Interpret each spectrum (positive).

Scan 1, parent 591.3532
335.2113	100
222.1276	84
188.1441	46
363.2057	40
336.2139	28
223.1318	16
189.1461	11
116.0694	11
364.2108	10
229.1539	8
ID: Tentative composition C34H47N4O5+. Estimated probability 0.63. Observed at 6.3 min.
Assigned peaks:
  m/z 188.1441 C13H18N+
  m/z 222.1276 C16H16N+
  m/z 229.1539 C11H21N2O3+
  m/z 335.2113 C22H27N2O+
  m/z 363.2057 C23H27N2O2+

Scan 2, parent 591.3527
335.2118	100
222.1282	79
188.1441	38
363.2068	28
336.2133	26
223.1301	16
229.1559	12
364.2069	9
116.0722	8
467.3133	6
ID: Tentative composition C34H47N4O5+. Estimated probability 0.63. Observed at 6.4 min.
Assigned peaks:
  m/z 188.1441 C13H18N+
  m/z 222.1282 C16H16N+
  m/z 229.1559 C11H21N2O3+
  m/z 335.2118 C22H27N2O+
  m/z 363.2068 C23H27N2O2+

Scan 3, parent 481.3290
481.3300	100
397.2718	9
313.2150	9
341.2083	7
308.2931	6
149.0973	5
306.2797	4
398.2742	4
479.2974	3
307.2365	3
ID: Fragments with one fitting formula: 149.0973 C10H13O+. Observed at 6.6 min.

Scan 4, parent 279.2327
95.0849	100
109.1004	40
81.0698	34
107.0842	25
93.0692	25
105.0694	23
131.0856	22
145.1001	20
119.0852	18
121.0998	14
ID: Probably FA 18:3, C18H30O2, as [M+H]+. Estimated probability 0.79. Observed at 6.6 min.
Assigned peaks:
  m/z 81.0698 C6H9+
  m/z 93.0692 C7H9+
  m/z 95.0849 C7H11+
  m/z 105.0694 C8H9+
  m/z 107.0842 C8H11+
  m/z 109.1004 C8H13+
  m/z 119.0852 C9H11+
  m/z 121.0998 C9H13+
  m/z 131.0856 C10H11+
  m/z 145.1001 C11H13+

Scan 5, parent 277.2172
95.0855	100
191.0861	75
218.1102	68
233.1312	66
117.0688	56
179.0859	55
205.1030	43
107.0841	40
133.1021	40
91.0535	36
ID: Tentative composition C18H29O2+. Some main peaks are unassigned, so the spectrum may be mixed. Observed at 6.8 min.

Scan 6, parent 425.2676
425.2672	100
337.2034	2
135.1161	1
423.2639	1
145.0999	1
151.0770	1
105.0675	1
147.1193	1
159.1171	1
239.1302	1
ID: Tentative composition C25H38NaO4+. This scan alone may not settle the call. Observed at 6.8 min.

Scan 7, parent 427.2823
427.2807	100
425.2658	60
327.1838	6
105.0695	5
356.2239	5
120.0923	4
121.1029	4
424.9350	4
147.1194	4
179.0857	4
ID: The ion is C25H40NaO4+. Another ion of the same compound would help confirm this. Observed at 6.8 min.

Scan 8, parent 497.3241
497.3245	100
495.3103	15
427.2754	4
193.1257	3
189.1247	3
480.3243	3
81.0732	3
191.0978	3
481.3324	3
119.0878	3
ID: Tentative composition C29H46NaO5+. Observed at 6.9 min.

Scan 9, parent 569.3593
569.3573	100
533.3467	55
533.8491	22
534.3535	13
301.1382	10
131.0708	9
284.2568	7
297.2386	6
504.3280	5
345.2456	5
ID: Unknown. Observed at 7.2 min.

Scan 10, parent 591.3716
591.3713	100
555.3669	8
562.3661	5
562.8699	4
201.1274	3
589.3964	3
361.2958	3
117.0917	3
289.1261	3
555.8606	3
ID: Fragments with one fitting formula: 117.0917 C6H13O2+. Observed at 7.2 min.

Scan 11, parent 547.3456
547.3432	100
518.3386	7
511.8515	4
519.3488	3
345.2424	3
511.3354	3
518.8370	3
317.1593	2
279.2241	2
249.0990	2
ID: Neutral losses: CO to 519.3488. Observed at 7.3 min.

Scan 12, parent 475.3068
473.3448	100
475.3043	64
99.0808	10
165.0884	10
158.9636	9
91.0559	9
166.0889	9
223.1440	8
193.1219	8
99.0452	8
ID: Fragments with one fitting formula: 99.0452 C5H7O2+. Observed at 7.3 min.

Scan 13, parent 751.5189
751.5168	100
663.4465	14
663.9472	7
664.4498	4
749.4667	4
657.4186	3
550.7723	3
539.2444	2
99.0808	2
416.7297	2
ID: No annotation. Observed at 7.4 min.

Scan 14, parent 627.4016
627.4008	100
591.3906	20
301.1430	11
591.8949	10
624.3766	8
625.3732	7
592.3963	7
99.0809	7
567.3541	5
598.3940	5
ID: Unassigned. Observed at 7.6 min.

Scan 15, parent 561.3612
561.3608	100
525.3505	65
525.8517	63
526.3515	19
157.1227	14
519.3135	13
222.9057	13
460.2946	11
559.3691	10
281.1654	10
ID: Neutral losses: C3H6 to 519.3135. Observed at 7.7 min.

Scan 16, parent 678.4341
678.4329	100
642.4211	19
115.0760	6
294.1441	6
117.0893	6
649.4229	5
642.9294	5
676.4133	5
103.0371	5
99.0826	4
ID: Not annotated. Observed at 7.8 min.

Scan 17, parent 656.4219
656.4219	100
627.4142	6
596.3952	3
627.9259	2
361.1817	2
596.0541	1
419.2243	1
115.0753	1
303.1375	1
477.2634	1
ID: Unassigned. Observed at 7.9 min.

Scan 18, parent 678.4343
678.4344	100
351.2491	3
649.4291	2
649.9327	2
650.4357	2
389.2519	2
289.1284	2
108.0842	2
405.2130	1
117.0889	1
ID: Neutral losses: CO to 650.4357. Observed at 7.9 min.

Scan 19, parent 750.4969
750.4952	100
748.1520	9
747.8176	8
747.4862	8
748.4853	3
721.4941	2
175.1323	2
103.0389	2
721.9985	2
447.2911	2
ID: Fragments with one fitting formula: 103.0389 C4H7O3+. Observed at 8.7 min.

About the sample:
Source: Mus musculus
MS platform: maXis
Run details: treatment stage: Post-treatment; treatment: pHMO in drinking water; material: feces; time: day after treatment: d14; method: C18 reverse phase, positive ESI LC-MS/MS
MassIVE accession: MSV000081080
